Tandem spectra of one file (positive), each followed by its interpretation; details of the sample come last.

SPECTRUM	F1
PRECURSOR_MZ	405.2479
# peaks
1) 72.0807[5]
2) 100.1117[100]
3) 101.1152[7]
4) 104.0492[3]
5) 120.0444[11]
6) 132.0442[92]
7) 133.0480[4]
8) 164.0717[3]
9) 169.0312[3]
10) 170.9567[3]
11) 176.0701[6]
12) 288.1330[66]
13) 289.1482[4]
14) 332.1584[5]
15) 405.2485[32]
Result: Low-mass fragments fit 100.1117 C6H14N+, 72.0807 C4H10N+. Formula candidates: C21H33N4O4+, score 0.09. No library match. Retention time: 5.6 min.

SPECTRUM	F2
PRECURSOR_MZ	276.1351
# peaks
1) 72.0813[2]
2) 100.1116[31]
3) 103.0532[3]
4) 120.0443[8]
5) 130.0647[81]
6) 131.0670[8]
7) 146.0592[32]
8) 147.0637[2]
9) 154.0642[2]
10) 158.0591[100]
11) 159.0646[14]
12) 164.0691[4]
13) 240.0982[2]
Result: Low-mass fragments fit 130.0647 C9H8N+, 100.1116 C6H14N+. Possible markers: 130.0647 (indole methylene). Formula candidates: C12H23NO4P+, score 0.28. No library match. Retention time: 5.6 min.

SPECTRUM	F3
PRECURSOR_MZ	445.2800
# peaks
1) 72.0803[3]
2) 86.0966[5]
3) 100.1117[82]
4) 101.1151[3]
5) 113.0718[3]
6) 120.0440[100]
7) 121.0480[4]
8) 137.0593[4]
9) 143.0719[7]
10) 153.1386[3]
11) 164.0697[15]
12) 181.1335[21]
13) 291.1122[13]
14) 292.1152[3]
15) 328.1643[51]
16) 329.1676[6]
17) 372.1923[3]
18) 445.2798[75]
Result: Low-mass fragments fit 100.1117 C6H14N+, 86.0966 C5H12N+. Formula candidates: C22H42N2O5P+, score 0.22. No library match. Retention time: 5.5 min.

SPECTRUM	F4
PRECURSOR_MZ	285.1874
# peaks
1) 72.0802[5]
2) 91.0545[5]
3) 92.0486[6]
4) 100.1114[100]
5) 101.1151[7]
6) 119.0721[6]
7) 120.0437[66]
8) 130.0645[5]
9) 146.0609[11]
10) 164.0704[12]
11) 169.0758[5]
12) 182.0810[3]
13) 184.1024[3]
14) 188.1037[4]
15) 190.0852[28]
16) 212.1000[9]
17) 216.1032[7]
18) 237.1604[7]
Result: Low-mass fragments fit 100.1114 C6H14N+. No confident formula. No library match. Retention time: 5.5 min.

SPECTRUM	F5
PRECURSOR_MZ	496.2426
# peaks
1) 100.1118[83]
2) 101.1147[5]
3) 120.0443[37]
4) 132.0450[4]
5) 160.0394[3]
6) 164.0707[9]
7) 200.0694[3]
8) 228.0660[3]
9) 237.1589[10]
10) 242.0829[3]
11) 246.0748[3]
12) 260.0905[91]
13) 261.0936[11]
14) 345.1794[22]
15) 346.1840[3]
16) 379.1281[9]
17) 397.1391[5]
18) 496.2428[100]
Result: Low-mass fragments fit 100.1118 C6H14N+. Formula candidates: C25H39NO7P+, score 0.29. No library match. Retention time: 5.6 min.

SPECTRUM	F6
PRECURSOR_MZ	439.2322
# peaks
1) 72.0812[4]
2) 100.1118[92] <C6H14N+>
3) 101.1159[6]
4) 120.0444[17]
5) 132.0440[100] <C8H6NO+>
6) 133.0471[6]
7) 164.0710[4]
8) 176.0707[13] <C10H10NO2+>
9) 322.1173[53] <C18H16N3O3+>
10) 323.1196[7]
11) 366.1457[4]
12) 439.2328[42] <C24H31N4O4+ (precursor)>
Result: Tentative composition C24H31N4O4+. Retention time: 5.6 min.

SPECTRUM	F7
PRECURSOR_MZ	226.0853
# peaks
1) 92.0488[5] <C6H6N+>
2) 105.0440[7]
3) 107.0487[100] <C7H7O+>
4) 108.0540[5]
5) 120.0441[52]
6) 121.0470[3]
7) 168.0677[3]
8) 195.0906[25]
9) 196.0966[5]
10) 226.0865[3] <C14H12NO2+ (precursor)>
Result: C14H12NO2+; most likely C14H11NO2 as [M+H]+. No structure assigned. Retention time: 5.6 min.
Structure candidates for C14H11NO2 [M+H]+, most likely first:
  0.12 4-[(4-hydroxyphenyl)methoxy]benzonitrile, N#Cc1ccc(OCc2ccc(O)cc2)cc1
  0.08 3-phenyl-3,4-dihydro-2H-1,3-benzoxazin-2-one, O=C1Oc2ccccc2CN1c1ccccc1
  0.80 something else

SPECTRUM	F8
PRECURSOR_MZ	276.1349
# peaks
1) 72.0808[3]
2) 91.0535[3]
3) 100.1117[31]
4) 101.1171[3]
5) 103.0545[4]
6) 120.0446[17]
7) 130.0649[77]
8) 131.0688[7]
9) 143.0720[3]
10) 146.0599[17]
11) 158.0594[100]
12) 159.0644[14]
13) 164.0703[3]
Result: Low-mass fragments fit 130.0649 C9H8N+, 100.1117 C6H14N+. Possible markers: 130.0649 (indole methylene). Formula candidates: C12H23NO4P+, score 0.42. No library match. Retention time: 5.6 min.

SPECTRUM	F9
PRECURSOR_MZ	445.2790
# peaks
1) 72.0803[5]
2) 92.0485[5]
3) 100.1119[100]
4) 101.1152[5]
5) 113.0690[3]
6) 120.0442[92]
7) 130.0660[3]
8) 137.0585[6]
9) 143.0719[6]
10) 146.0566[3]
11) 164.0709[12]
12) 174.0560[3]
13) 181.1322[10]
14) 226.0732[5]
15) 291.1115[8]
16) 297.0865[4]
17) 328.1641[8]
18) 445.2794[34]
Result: Low-mass fragments fit 100.1119 C6H14N+, 72.0803 C4H10N+. No confident formula. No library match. Retention time: 5.5 min.

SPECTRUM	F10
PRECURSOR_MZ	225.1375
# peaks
1) 105.0442[2]
2) 107.0490[28]
3) 115.0531[3] <C9H7+>
4) 120.0439[19]
5) 167.0604[2]
6) 168.0675[7]
7) 169.0762[3] <C11H9N2+ (loss of C4H8)>
8) 194.0825[1]
9) 195.0910[68] <C13H11N2+ (loss of C2H6)>
10) 196.0978[16]
11) 225.1380[100] <C15H17N2+ (precursor)>
Result: Tentative composition C15H17N2+. Retention time: 5.6 min.
Structure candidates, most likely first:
  0.13 9-Acridinamine, 3,4-dihydro-3,3-dimethyl-, CC1(C)C=Cc2c(nc3ccccc3c2N)C1 as [M+H]+
  0.05 CC1=[N+](C)c2c(ccc3cccnc23)C1(C)C as [M]+
  0.82 something else

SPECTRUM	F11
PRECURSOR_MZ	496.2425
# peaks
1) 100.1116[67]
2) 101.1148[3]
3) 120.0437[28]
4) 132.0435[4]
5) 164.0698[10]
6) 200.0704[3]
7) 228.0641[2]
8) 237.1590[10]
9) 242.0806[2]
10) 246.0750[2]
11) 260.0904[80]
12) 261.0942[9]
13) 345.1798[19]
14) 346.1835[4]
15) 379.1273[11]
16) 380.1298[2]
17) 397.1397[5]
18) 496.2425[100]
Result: Low-mass fragments fit 100.1116 C6H14N+. Formula candidates: C25H39NO7P+, score 0.17. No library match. Retention time: 5.6 min.

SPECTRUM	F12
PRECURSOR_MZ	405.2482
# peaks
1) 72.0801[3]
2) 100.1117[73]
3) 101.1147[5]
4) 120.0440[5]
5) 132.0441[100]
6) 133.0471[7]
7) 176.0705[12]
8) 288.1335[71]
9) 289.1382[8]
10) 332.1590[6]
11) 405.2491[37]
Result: Low-mass fragments fit 100.1117 C6H14N+. Formula candidates: C21H33N4O4+, score 0.08. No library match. Retention time: 5.5 min.

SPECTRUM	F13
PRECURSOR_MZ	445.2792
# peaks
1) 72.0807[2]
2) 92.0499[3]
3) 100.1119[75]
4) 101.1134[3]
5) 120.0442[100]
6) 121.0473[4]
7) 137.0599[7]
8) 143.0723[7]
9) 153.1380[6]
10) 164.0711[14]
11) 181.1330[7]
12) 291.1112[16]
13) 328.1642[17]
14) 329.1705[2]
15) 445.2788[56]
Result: Low-mass fragments fit 153.1380 C9H17N2+, 100.1119 C6H14N+. Formula candidates: C22H42N2O5P+, score 0.23. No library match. Retention time: 5.6 min.

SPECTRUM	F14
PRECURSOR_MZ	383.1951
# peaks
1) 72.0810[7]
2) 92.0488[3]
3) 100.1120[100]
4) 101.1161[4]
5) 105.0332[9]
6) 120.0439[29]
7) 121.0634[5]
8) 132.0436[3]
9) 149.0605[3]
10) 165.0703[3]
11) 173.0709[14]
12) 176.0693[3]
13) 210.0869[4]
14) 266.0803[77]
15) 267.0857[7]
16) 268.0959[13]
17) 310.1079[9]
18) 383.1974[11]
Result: Formula candidates: C22H27N2O4+, score 0.64. The first would be C22H26N2O4 as [M+H]+. Assuming C22H27N2O4+: fragments: 310.1079 C18H16NO4+, 268.0959 C16H14NO3+, 266.0803 C16H12NO3+, 173.0709 C10H9N2O+, 121.0634 C8H9O+, 105.0332 C7H5O+, 100.1120 C6H14N+, 72.0810 C4H10N+. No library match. Retention time: 5.6 min.

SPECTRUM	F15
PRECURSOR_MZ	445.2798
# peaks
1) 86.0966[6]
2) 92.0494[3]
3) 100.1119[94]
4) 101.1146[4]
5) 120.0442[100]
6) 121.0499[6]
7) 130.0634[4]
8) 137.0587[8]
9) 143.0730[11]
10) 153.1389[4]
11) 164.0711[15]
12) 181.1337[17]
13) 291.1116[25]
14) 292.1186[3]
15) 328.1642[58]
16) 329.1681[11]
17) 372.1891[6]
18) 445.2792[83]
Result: Low-mass fragments fit 100.1119 C6H14N+, 86.0966 C5H12N+. Formula candidates: C22H42N2O5P+, score 0.28. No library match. Retention time: 5.5 min.

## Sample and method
Instrument: ESI-qQTOF Impact II
Run type: medium control
Medium: A1 medium
Dataset: Streptomyces sp. BRA-346 ChemicalElicitation
